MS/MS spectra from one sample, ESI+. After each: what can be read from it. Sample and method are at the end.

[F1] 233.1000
71.049 6 C4H7O+
81.070 3
84.960 5
88.040 9
95.049 5 C6H7O+
95.061 19
97.065 5
99.044 10 C5H7O2+
101.060 7 C5H9O2+
103.039 5 C4H7O3+
121.065 15 C8H9O+
130.086 3
137.060 6 C8H9O2+ (H9NaO4 lost)
138.092 9
171.982 6
173.081 28 C8H13O4+ (H5NaO2 lost)
186.149 7
214.144 5
215.089 98 C8H16NaO5+ (H2O lost)
216.091 9
233.100 100 precursor
Which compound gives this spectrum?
Ion C8H18NaO6+, likely [M+Na]+ of C8H18O6; structure open. This scan alone may not settle the call. Confidence 0.90. Retention time: 0.5 min.

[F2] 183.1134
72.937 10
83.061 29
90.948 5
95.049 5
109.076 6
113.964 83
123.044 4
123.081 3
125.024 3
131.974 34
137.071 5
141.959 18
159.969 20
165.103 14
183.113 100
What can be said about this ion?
Best ion formula, uncertain: C9H15N2O2+. Another ion of the same compound would help confirm this. Some main peaks are unassigned, so the spectrum may be mixed. Retention time: 0.5 min.

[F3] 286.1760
84.045 17 C4H6NO+
84.081 35 C5H10N+
102.055 7 C4H8NO2+
111.092 3 C6H11N2+
121.065 3 C8H9O+
122.068 3
129.066 3 C5H9N2O2+
129.102 65 C6H13N2O+
130.106 3
139.087 2
157.097 4 C7H13N2O2+
158.118 18 C8H16NO2+
175.144 5 C8H19N2O2+
185.129 32 C9H17N2O2+
186.132 3
195.113 12 C10H15N2O2+ (C3H9NO2 lost)
222.124 5 C11H16N3O2+ (C2H8O2 lost)
223.108 2
240.134 7 C11H18N3O3+ (C2H6O lost)
267.142 7
269.150 6 C13H21N2O4+ (NH3 lost)
286.176 100 precursor
What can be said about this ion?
Ion C13H24N3O4+, likely [M+H]+ of C13H23N3O4; structure open. This scan alone may not settle the call. Confidence 0.78. Retention time: 0.5 min.
Structure candidates for C13H23N3O4 [M+H]+, most likely first: Ala-Val-Pro, CC(N)C(=O)NC(C(=O)N1CCCC1C(=O)O)C(C)C 37% | Val-Ala-Pro, CC(NC(=O)C(N)C(C)C)C(=O)N1CCCC1C(=O)O 3% | CC(C)CC(N)C(=O)NCC(=O)N1CCCC1C(=O)O 3% | other 57%

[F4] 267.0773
73.029 17 C3H5O2+
86.060 4 C4H8NO+
87.044 3 C4H7O2+
89.060 13 C4H9O2+
91.054 3 C7H7+
97.065 2
99.044 4 C5H7O2+
120.045 7 C7H6NO+
120.081 22 C8H10N+
121.065 43 C8H9O+
122.069 4
127.075 3 C7H11O2+
133.086 6 C6H13O3+
136.062 3
146.081 2
150.091 4 C9H12NO+
162.091 5 C10H12NO+
166.086 5 C9H12NO2+
176.016 9 C9H6NOS+ (CH10NNaO2 lost)
176.055 4
177.055 3
178.086 7 C10H12NO2+ (H4NNaOS lost)
203.079 54 C9H12N2NaO2+ (CH4OS lost)
204.083 5
222.043 4
222.112 12
236.150 3
238.016 6
248.128 8
249.130 3
250.145 5
267.078 100 precursor
Which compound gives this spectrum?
Ion C10H16N2NaO3S+, likely [M+Na]+ of C10H16N2O3S; structure open. This scan alone may not settle the call. Confidence 0.88. Retention time: 0.5 min.
Structure candidates for C10H16N2O3S [M+Na]+, most likely first: Cyclo(L-Pro-OMet), C[S+]([O-])CCC1NC(=O)C2CCCN2C1=O 28% | other 72%

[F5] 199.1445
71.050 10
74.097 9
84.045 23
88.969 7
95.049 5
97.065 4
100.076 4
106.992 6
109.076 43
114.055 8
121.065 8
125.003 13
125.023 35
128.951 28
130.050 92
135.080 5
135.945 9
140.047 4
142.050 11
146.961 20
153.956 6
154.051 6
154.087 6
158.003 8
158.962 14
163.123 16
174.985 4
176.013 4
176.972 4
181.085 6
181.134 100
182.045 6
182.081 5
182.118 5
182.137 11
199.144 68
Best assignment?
Ion C10H19N2O2+, likely [M+H]+ of C10H18N2O2; structure open. Retention time: 0.5 min.

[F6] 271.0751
70.066 4 C4H8N+
121.065 11 C8H9O+
126.055 9 C6H8NO2+
127.087 14 C6H11N2O+
140.017 100 C6H6NOS+
141.020 7
155.082 6 C7H11N2O2+
166.032 11 C8H8NOS+
170.058 3
181.097 3
182.027 80 C8H8NO2S+ (*Sc1cc(NC(C)=O)ccc1O)
183.030 8
183.113 10 C9H15N2O2+ (C2O2S lost)
197.092 29 C9H13N2O3+ (C2H2OS lost)
208.043 39 C10H10NO2S+ (CH5NO2 lost)
209.046 4
225.070 8 C10H13N2O2S+ (CH2O2 lost)
252.122 4
253.155 7
254.048 8 C11H12NO4S+ (NH3 lost)
271.076 11 precursor
What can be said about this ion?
Likely 3-(Cystein-S-yl)paracetamol, CC(=O)Nc1ccc(O)c(SCC(N)C(=O)O)c1 (C11H14N2O4S, [M+H]+). Likely class: Carboxylic acids and derivatives. Confidence 0.74. Retention time: 0.6 min.
Structure candidates for C11H14N2O4S [M+H]+, most likely first: 3-(Cystein-S-yl)paracetamol, CC(=O)Nc1ccc(O)c(SCC(N)C(=O)O)c1 74% | other 26%

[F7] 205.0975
60.045 2 C2H6NO+
81.070 2 C6H9+
84.045 3 C4H6NO+
85.029 2 C4H5O2+
88.039 1 C3H6NO2+
95.086 2 C7H11+
97.065 2 C6H9O+
102.055 2 C4H8NO2+
125.060 8 C7H9O2+ (C4H4N2 lost)
126.055 5 C6H8NO2+ (C5H5N lost)
128.107 5
129.054 1
132.066 1
138.055 3 C7H8NO2+ (C4H5N lost)
140.107 1
141.091 1
142.123 3
143.070 2
144.066 2
144.102 2
153.055 2
158.118 20
159.092 6 C10H11N2+ (CH2O2 lost)
159.121 3
163.941 2
171.065 11
174.113 1
177.103 16 C10H13N2O+ (CO lost)
178.106 1
181.951 2
187.086 2 C11H11N2O+ (H2O lost)
188.128 4
189.076 2
190.074 13 C10H10N2O2+•
191.077 1
205.098 100 precursor
Identity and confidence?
Ion C11H13N2O2+, likely [M+H]+ of C11H12N2O2; structure open. Confidence 0.82. Retention time: 0.6 min.

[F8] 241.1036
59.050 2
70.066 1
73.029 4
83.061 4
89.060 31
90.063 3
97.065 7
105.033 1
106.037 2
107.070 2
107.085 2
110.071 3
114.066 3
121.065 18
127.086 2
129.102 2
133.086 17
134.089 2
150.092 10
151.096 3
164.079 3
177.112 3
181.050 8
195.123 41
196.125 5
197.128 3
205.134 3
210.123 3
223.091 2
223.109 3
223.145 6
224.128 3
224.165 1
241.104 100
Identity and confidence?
Fragments with one fitting formula: 107.070 C4H11O3+, 89.060 C4H9O2+, 73.029 C3H5O2+, 59.050 C3H7O+. No formula scored well. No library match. Retention time: 0.6 min.

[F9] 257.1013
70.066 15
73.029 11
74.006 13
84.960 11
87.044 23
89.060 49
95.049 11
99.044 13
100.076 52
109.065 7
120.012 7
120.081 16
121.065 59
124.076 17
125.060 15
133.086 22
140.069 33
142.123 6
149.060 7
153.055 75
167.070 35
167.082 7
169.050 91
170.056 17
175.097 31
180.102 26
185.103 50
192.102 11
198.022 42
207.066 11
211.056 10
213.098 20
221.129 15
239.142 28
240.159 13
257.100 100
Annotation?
Neutral losses: C5H8O4 to 125.060, C6H10O5 to 95.049. Fragments with one fitting formula: 120.081 C8H10N+, 89.060 C4H9O2+, 87.044 C4H7O2+, 73.029 C3H5O2+, 70.066 C4H8N+. No formula scored well. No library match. Retention time: 0.6 min.

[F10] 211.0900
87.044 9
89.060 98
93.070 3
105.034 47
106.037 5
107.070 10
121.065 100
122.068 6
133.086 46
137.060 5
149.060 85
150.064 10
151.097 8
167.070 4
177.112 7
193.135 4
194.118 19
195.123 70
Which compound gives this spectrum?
No formula scored well. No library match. Retention time: 0.6 min.

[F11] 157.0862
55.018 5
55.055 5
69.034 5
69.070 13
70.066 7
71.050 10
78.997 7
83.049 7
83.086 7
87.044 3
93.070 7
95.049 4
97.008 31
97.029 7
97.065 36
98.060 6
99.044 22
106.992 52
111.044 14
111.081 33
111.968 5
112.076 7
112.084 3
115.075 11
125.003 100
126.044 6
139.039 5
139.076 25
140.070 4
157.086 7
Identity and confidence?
Ion C8H13O3+, likely [M+H]+ of C8H12O3; structure open. Some main peaks are unassigned, so the spectrum may be mixed. Retention time: 0.6 min.

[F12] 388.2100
70.066 26 C4H8N+
74.097 9 C4H12N+
78.045 5
84.045 6 C4H6NO+
86.096 13 C5H12N+
89.060 100
90.064 6
102.055 6 C4H8NO2+
115.086 7
133.086 84
140.068 13
146.061 24 C9H8NO+
163.075 29 C10H11O2+
173.042 36
177.112 9
196.144 7
215.140 7
316.116 7
329.084 31
371.230 7
Annotation?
Best ion formula, uncertain: C22H30NO5+. This scan alone may not settle the call. Confidence 0.74. Retention time: 0.6 min.

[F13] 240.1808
89.060 55 C4H9O2+
107.070 5 C4H11O3+ (*OCCOCCO)
133.086 30
151.097 5 C6H15O4+ (*OCCOCCOCCO)
177.112 7 C8H17O4+ (C2H9NO lost)
195.123 100 C8H19O5+ (C2H7N lost)
196.126 11
Best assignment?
Likely 3,6,9,12-Tetraoxatetradecan-1-ol, CCOCCOCCOCCOCCO (C10H22O5, [M+NH4]+). Likely class: Organooxygen compounds. Confidence 0.73. Retention time: 0.6 min.
Structure candidates for C10H22O5 [M+NH4]+, most likely first: 3,6,9,12-Tetraoxatetradecan-1-ol, CCOCCOCCOCCOCCO 73% | other 27%

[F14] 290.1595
60.081 24 C3H10N+
85.029 93 C4H5O2+
86.032 4
101.060 18 C5H9O2+
103.039 6 C4H7O3+
129.055 41 C6H9O3+
130.058 3
144.102 5 C7H14NO2+
147.065 3
173.129 3
213.076 7 C10H13O5+ (C3H11NO lost)
231.087 41 C10H15O6+ (C3H9N lost)
232.090 5
290.160 100 precursor
Best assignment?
A weak lead: CAR 6:1;O2, C13H23NO6, [M+H]+. Confidence 0.71. Retention time: 0.6 min.

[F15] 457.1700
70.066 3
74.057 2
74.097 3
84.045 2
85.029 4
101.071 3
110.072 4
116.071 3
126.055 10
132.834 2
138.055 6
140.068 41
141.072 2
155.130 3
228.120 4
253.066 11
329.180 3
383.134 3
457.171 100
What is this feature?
Fragments with one fitting formula: 116.071 C5H10NO2+, 101.071 C4H9N2O+, 85.029 C4H5O2+, 84.045 C4H6NO+, 74.097 C4H12N+, 70.066 C4H8N+. No formula scored well. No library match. Retention time: 0.6 min.

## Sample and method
Organism or sample type: Homo sapiens
Instrument: Q Exactive
Extract: ethanol-water (9:1)
Time: day 6
Material: feces
Method: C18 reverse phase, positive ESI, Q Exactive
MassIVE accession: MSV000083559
